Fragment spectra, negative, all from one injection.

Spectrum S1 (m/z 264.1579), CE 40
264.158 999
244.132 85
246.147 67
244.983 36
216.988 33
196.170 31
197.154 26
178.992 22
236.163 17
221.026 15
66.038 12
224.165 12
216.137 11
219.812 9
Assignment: The ion is C13H23NNaO3-. Another ion of the same compound would help confirm this. RT = 6.3 min

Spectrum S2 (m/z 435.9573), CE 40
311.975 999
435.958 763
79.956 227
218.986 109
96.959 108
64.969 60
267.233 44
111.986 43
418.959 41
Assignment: Reads as inorganic or metal-containing ion. (p = 0.80). RT = 6.4 min

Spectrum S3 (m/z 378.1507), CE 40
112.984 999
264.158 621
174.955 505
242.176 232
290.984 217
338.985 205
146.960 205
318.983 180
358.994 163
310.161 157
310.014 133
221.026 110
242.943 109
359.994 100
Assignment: Tentative composition C17H25NNaO7-. Another ion of the same compound would help confirm this. (p = 0.63). RT = 6.4 min.
Fragment ions: 112.984 C2H2NaO4- | 242.176 C13H24NO3- (C4HNaO4 lost)

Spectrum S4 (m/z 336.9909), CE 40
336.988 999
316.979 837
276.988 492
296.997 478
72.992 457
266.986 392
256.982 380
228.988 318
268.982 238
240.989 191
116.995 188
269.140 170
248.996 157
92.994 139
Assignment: Not annotated. The spectrum may be mixed. RT = 6.4 min

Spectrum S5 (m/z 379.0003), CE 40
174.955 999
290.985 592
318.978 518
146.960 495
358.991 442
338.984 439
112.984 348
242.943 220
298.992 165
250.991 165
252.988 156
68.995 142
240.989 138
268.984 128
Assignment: Losses from the precursor: C2H4O2 to 318.978. Candidate ion formulas, none certain: C16H6F3N2O4S- (92% of fragment height). The spectrum may be mixed. RT = 6.4 min

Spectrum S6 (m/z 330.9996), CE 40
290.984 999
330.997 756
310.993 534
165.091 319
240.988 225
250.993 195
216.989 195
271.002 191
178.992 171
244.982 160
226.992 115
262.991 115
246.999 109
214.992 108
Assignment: Reads as metal adduct ion. (p = 0.56) The spectrum may be mixed. RT = 6.3 min

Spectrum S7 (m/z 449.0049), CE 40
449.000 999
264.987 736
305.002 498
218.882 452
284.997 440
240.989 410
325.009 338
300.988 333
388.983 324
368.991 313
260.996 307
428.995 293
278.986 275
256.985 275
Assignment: Losses from the precursor: HF to 428.995, C2H4O2 to 388.983. The spectrum may be mixed. RT = 6.3 min

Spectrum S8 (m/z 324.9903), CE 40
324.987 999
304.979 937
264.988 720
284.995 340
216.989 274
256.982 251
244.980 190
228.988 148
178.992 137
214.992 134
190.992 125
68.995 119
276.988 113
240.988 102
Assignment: Reads as metal adduct ion. (p = 0.73) The spectrum may be mixed. RT = 6.3 min

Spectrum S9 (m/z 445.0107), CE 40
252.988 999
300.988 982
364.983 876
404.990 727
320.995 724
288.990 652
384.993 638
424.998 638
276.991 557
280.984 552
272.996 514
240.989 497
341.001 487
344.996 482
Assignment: Reads as metal adduct ion. (p = 0.56) The spectrum may be mixed. RT = 6.3 min

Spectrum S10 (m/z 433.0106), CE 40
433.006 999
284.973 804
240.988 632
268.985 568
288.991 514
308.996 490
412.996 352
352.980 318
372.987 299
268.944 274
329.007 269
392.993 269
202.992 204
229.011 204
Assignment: Reads as metal adduct ion. (p = 0.56). RT = 6.3 min

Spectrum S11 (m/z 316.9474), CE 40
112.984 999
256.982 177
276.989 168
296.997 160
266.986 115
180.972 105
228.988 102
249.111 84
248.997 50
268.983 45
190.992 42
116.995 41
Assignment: Likely salt cluster ion: C5HO6F6Na2-. (p = 0.86). RT = 6.4 min

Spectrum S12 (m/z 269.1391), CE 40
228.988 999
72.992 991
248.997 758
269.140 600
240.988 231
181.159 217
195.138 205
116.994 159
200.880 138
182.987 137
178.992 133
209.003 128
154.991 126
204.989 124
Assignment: Ion C14H21O5-, likely [M-H]- of C14H22O5; structure open. Some main peaks are unassigned, so the spectrum may be mixed. The spectrum may be mixed. RT = 6.4 min

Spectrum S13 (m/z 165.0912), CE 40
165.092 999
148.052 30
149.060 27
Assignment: Tentative composition C10H13O2-. Another ion of the same compound would help confirm this. RT = 6.3 min

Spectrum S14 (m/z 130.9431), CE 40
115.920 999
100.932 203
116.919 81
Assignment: Reads as inorganic or metal-containing ion. (p = 0.80). RT = 6.4 min

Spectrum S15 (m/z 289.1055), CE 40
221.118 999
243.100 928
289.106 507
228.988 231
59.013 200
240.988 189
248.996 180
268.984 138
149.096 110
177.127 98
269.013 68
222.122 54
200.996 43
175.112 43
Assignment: Tentative composition C16H17O5-. (p = 0.78). RT = 6.4 min.
Fragment ions: 59.013 C2H3O2- | 149.096 C10H13O- (C6H4O4 lost) | 175.112 C12H15O- (C4H2O4 lost) | 243.100 C15H15O3- (CH2O2 lost) | 289.106 C16H17O5- (precursor)

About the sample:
Organism or sample type: Edwardsiella tarda
Instrument: Agilent 6470A
Sample: time: 5 h; material: Bacterial cells; strain: ATCC 15947; treatment: exogenous L-arginine; medium: M9 minimal medium; sample source: Wild-type
Dataset: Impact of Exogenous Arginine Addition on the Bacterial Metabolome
